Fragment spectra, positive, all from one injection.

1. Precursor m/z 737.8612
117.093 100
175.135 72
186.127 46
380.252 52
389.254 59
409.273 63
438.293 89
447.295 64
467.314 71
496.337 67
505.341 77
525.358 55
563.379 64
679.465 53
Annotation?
By mass alone: 117.093 C6H13O2+. tR 10.2 min.

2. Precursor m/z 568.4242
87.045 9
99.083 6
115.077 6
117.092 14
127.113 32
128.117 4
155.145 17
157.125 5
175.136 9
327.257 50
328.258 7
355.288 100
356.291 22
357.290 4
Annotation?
Candidate ion formulas, none certain: C32H58NO7+ (score 0.22, explains 87%). By mass alone: 155.145 C10H19O+, 87.045 C4H7O2+. tR 10.3 min.

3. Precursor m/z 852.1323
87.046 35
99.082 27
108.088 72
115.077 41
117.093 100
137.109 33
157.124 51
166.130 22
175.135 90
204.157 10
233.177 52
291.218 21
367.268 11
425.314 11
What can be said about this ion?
By mass alone: 137.109 C8H13N2+, 87.046 C4H7O2+. tR 10.3 min.

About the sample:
Organism: Homo sapiens
Acquired on: maXis
Preparation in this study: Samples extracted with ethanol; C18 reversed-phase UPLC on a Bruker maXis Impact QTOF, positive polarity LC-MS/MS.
Material: oral cavity swab
Clinical group: healthy late preterm infant
Method: C18 RP-UPLC maXis Impact positive mode
